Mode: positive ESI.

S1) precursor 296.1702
87.0446 36 C4H7O2+
89.0602 42 C4H9O2+
103.0394 100 C4H7O3+
131.0704 28 C6H11O3+
133.0860 16 C6H13O3+
147.0652 12 C6H11O4+
175.0966 13 C8H15O4+
177.1122 12 C8H17O4+
251.1493 9 C11H23O6+ (loss of CH3NO)
279.1442 23 C12H23O7+ (loss of NH3)
What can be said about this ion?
[M+NH4]+ of C12H22O7; best candidate, uncertain: 1,4,7,10,13,16-hexaoxacyclooctadecan-2-one, O=C1COCCOCCOCCOCCOCCO1. Confidence 0.65. RT 229 s.
Ranked candidates for C12H22O7 [M+NH4]+: 1,4,7,10,13,16-hexaoxacyclooctadecan-2-one, O=C1COCCOCCOCCOCCOCCO1 0.65 | not listed 0.35

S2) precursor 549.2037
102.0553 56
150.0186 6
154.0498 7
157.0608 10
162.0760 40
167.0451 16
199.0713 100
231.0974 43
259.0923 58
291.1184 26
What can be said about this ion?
By mass alone: 162.0760 C6H12NO4+, 157.0608 C6H9N2O3+, 154.0498 C7H8NO3+, 102.0553 C4H8NO2+. Tentative formulas, best first: C21H33N4O13+, score 0.39. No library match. RT 241 s.

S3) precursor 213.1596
107.0858 7 C8H11+
113.0712 45 C5H9N2O+
135.1168 8 C10H15+ (loss of CH6N2O2)
139.0862 11 C7H11N2O+ (loss of C4H10O)
151.0726 34
153.0908 6 C9H13O2+ (loss of C2H8N2)
153.1384 9 C9H17N2+ (loss of C2H4O2)
195.1013 7
195.1491 55 C11H19N2O+ (loss of H2O)
213.1594 100 precursor
Identity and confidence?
C11H21N2O2+; most likely C11H20N2O2 as [M+H]+. No structure assigned. Confidence 0.89. RT 241 s.
Ranked candidates for C11H20N2O2 [M+H]+: 4-methyl-5-(6-oxoheptyl)imidazolidin-2-one, CC(=O)CCCCCC1NC(=O)NC1C 0.32 | not listed 0.68

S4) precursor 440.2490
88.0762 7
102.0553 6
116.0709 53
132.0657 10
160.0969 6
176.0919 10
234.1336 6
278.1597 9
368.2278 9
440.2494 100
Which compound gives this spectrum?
Tentative formulas, best first: C19H38NO10+, score 0.76. Assuming C19H38NO10+: fragment formulas: 368.2278 C16H34NO8+, 278.1597 C12H24NO6+, 234.1336 C10H20NO5+, 176.0919 C7H14NO4+, 160.0969 C7H14NO3+. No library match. RT 260 s.

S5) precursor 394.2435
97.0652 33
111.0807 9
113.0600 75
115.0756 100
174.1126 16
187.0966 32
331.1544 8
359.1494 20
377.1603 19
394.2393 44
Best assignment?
Tentative formulas, best first: C18H36NO8+, score 0.69. Assuming C18H36NO8+: peaks explained: 187.0966 C9H15O4+, 174.1126 C8H16NO3+, 115.0756 C6H11O2+, 113.0600 C6H9O2+, 111.0807 C7H11O+, 97.0652 C6H9O+. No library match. RT 324 s.

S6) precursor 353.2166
87.0446 16 C4H7O2+
89.0602 15 C4H9O2+
101.0601 18 C5H9O2+
103.0394 13 C4H7O3+
117.0549 36 C5H9O3+
131.0704 100 C6H11O3+
145.0860 30 C7H13O3+
161.0809 17 C7H13O4+
164.0704 15
335.1530 15
Best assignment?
Tentative composition C16H33O8+. Confidence 0.79. RT 329 s.

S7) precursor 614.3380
117.0549 22 C5H9O3+
146.0812 8 C6H12NO3+
160.0968 90 C7H14NO3+
186.1124 4 C9H16NO3+
204.1232 5 C9H18NO4+
306.1545 8 C13H24NO7+
350.1811 5 C15H28NO8+
408.2226 6 C18H34NO9+
542.3170 8 C24H48NO12+ (loss of C3H4O2)
614.3381 100 precursor
Which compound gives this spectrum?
Tentative composition C27H52NO14+. Confidence 0.64. RT 353 s.

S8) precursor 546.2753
87.0446 5 C4H7O2+
89.0602 6 C4H9O2+
99.0445 2
117.0548 100 C5H9O3+
129.0547 5 C6H9O3+
131.0703 29 C6H11O3+
133.0860 3
161.0808 10 C7H13O4+
175.0965 3
Identity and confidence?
Tentative composition C22H44NO14+. Confidence 0.51. RT 358 s.

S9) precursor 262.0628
167.0729 15 C12H9N+•
191.0939 4
202.0417 37 C12H9ClN+ (loss of C2H4O2)
202.0834 3
216.0574 9 C13H11ClN+ (loss of CH2O2)
244.0523 100 C14H11ClNO+ (loss of H2O)
262.0630 29 precursor
Which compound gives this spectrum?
Likely 3-(4-chlorophenyl)-3-pyridin-2-ylpropanoic acid, O=C(O)CC(c1ccc(Cl)cc1)c1ccccn1 (C14H12ClNO2, [M+H]+). Likely class: Phenylpropanoic acids. Confidence 0.79. RT 362 s.
Ranked candidates for C14H12ClNO2 [M+H]+: 3-(4-chlorophenyl)-3-pyridin-2-ylpropanoic acid, O=C(O)CC(c1ccc(Cl)cc1)c1ccccn1 0.79 | not listed 0.21

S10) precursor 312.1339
83.0861 13 C6H11+
126.0915 40 C7H12NO+
164.0704 5 C9H10NO2+
234.1485 5
249.0897 9
262.1435 11
277.1431 7
280.1079 100 C16H14N3O2+ (loss of CH4O)
295.1537 6
312.1339 60 precursor
What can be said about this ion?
C17H18N3O3+; most likely C17H17N3O3 as [M+H]+. No structure assigned. Confidence 0.84. RT 397 s.

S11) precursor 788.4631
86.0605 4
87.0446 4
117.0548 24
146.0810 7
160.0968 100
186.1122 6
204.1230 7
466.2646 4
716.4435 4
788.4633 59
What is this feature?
By mass alone: 160.0968 C7H14NO3+, 146.0810 C6H12NO3+, 117.0548 C5H9O3+. No formula scored well. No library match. RT 443 s.

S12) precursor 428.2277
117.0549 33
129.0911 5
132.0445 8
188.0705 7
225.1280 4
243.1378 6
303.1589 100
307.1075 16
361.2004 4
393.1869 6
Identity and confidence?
Tentative formulas, best first: C21H34NO8+, score 0.66. Top candidate: [M+NH4]+ of C21H30O8. Assuming C21H34NO8+: peaks explained: 303.1589 C18H23O4+, 188.0705 C11H10NO2+, 129.0911 C7H13O2+, 117.0549 C5H9O3+. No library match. RT 540 s.

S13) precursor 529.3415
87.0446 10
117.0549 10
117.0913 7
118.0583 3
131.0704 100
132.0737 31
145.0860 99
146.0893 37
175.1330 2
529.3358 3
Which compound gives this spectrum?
By mass alone: 145.0860 C7H13O3+, 131.0704 C6H11O3+, 117.0913 C6H13O2+, 117.0549 C5H9O3+. No formula scored well. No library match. RT 556 s.

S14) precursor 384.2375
117.0548 100 C5H9O3+
129.0911 14 C7H13O2+
237.0757 12
265.1433 23 C15H21O4+
279.1589 18 C16H23O4+
289.1800 17 C18H25O3+ (loss of C2H9NO3)
309.1696 27 C17H25O5+ (loss of C3H9NO)
317.1751 12 C19H25O4+ (loss of CH9NO2)
335.1857 10 C19H27O5+ (loss of CH7NO)
349.2009 54 C20H29O5+ (loss of H2O + NH3)
What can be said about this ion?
C20H34NO6+; most likely C20H30O6 as [M+NH4]+. No structure assigned. This scan alone may not settle the call. Confidence 0.88. RT 566 s.

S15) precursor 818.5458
87.0446 18 C4H7O2+
97.0651 3
99.0809 5 C6H11O+
115.0756 8 C6H11O2+
117.0548 11 C5H9O3+
117.0912 9 C6H13O2+
131.0704 54 C6H11O3+
145.0859 100 C7H13O3+
175.1330 3
203.1277 2
What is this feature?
C39H80NO16+; most likely C39H76O16 as [M+NH4]+. No structure assigned. Confidence 0.71. RT 634 s.

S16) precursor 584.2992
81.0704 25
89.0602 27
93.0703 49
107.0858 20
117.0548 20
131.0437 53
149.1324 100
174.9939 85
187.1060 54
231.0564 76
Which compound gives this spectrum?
By mass alone: 149.1324 C11H17+, 117.0548 C5H9O3+, 107.0858 C8H11+, 93.0703 C7H9+, 89.0602 C4H9O2+. Possible markers: 89.0602 (polyethylene glycol unit). No formula scored well. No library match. RT 672 s.

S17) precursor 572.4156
117.0549 100 C5H9O3+
121.0650 9 C8H9O+
149.0960 7 C10H13O+
161.0810 11 C7H13O4+
175.1116 7 C12H15O+
177.1273 10 C12H17O+
205.1589 6 C14H21O+
277.2163 10 C18H29O2+
333.2791 8 C22H37O2+
572.4208 6 precursor
What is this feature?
C31H58NO8+; most likely C31H54O8 as [M+NH4]+. No structure assigned. Confidence 0.72. RT 675 s.

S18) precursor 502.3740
81.0705 19 C6H9+
93.0704 100 C7H9+
95.0860 13 C7H11+
107.0859 40 C8H11+
109.1015 13 C8H13+
121.1014 28 C9H13+
133.1013 11 C10H13+
147.1168 16 C11H15+
149.1325 82 C11H17+
189.1636 14 C14H21+
What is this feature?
C27H52NO7+; most likely C27H48O7 as [M+NH4]+. No structure assigned. Confidence 0.82. RT 678 s.

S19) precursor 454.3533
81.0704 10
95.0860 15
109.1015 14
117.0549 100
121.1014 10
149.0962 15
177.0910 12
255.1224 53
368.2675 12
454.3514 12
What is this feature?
Tentative formulas, best first: C26H48NO5+, score 0.59. Assuming C26H48NO5+: main product ions: 255.1224 C13H19O5+, 177.0910 C11H13O2+, 149.0962 C10H13O+, 121.1014 C9H13+, 117.0549 C5H9O3+, 109.1015 C8H13+, 95.0860 C7H11+, 81.0704 C6H9+. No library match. RT 683 s.

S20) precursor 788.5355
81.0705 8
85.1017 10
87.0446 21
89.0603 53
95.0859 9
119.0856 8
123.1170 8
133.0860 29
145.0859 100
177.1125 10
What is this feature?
By mass alone: 145.0859 C7H13O3+, 133.0860 C6H13O3+, 123.1170 C9H15+, 119.0856 C9H11+, 95.0859 C7H11+. Possible markers: 133.0860 (polyethylene glycol unit). No formula scored well. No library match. RT 698 s.

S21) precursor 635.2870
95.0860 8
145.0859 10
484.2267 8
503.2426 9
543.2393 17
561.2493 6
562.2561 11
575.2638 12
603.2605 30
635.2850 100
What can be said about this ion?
Neutral losses: CH4O to 603.2605. By mass alone: 145.0859 C7H13O3+, 95.0860 C7H11+. No formula scored well. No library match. RT 702 s.

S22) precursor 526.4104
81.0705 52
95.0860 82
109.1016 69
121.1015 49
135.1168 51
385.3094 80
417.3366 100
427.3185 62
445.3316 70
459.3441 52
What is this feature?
Tentative formulas, best first: C30H56NO6+, score 0.57. Assuming C30H56NO6+: fragment formulas: 445.3316 C28H45O4+, 417.3366 C27H45O3+, 135.1168 C10H15+, 121.1015 C9H13+, 109.1016 C8H13+, 95.0860 C7H11+, 81.0705 C6H9+. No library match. RT 713 s.

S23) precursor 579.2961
81.0706 9 C6H9+
95.0860 12 C7H11+
107.0858 10 C8H11+
133.1012 9 C10H13+
461.2349 13
471.3797 11
503.2443 19 C32H31N4O2+ (loss of C3H8O2)
535.2695 8 C33H35N4O3+ (loss of C2H4O)
547.2705 69 C34H35N4O3+ (loss of CH4O)
579.2974 100 precursor
Best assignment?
Tentative composition C35H39N4O4+. Confidence 0.56. RT 717 s.

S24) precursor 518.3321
93.0704 23 C7H9+
105.0703 49 C8H9+
107.0860 20 C8H11+
131.0703 33 C6H11O3+
133.1013 100 C10H13+
161.0961 28 C11H13O+
173.1321 21 C13H17+
179.1066 23 C11H15O2+
191.1432 22 C13H19O+
219.1382 33 C14H19O2+
Annotation?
C26H48NO9+; most likely C26H44O9 as [M+NH4]+. No structure assigned. Confidence 0.87. RT 728 s.

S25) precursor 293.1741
80.9485 100
159.1166 68 C12H15+
173.0962 65 C12H13O+
187.1116 72 C13H15O+
201.1278 66 C14H17O+ (loss of C3H8O3)
215.1067 87 C14H15O2+ (loss of C3H10O2)
233.1526 79
261.1473 75
275.1303 66
293.1753 86 precursor
Identity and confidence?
Composition C17H25O4+; not identified further. Confidence 1.00. RT 795 s.

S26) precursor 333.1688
133.1013 26 C10H13+
213.1270 29 C15H17O+
227.1433 26 C16H19O+
255.1380 32 C17H19O2+ (loss of C2H6O3)
269.1545 26 C18H21O2+ (loss of CH2O2 + H2O)
273.1501 28
287.1651 31 C18H23O3+ (loss of CH2O2)
315.1603 52
315.1959 32
333.1693 100 precursor
Which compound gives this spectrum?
Composition C19H25O5+; not identified further. Confidence 1.00. RT 810 s.

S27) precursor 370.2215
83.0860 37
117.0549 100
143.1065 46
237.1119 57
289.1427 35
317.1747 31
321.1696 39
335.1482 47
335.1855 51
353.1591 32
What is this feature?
Neutral losses: H2O + NH3 to 335.1855. Tentative formulas, best first: C19H32NO6+, score 0.61. Top candidate: [M+NH4]+ of C19H28O6. Assuming C19H32NO6+: fragment formulas: 335.1855 C19H27O5+, 321.1696 C18H25O5+, 317.1747 C19H25O4+, 289.1427 C17H21O4+, 237.1119 C13H17O4+, 143.1065 C8H15O2+, 117.0549 C5H9O3+, 83.0860 C6H11+. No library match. RT 812 s.

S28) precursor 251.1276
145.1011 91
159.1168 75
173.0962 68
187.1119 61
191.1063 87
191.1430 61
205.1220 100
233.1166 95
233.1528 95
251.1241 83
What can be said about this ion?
Neutral losses: H2O to 233.1166, CH2O2 to 205.1220, C2H4O2 to 191.1063, CH2O2 + H2O to 187.1119. By mass alone: 159.1168 C12H15+, 145.1011 C11H13+. No formula scored well. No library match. RT 865 s.

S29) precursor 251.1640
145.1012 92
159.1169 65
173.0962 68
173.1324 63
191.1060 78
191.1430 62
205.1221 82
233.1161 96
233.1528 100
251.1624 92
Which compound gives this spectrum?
Neutral losses: H2O to 233.1528, C2H6O to 205.1221, C2H4O2 to 191.1430. By mass alone: 173.1324 C13H17+, 159.1169 C12H15+, 145.1012 C11H13+. No formula scored well. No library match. RT 865 s.

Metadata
Source given for the study: environmental samples
Acquired on: Q Exactive
Preparation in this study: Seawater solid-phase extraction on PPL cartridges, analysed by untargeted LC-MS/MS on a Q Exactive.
Extract: PPL solid-phase extraction
Material: coastal sea water DOM
Dataset: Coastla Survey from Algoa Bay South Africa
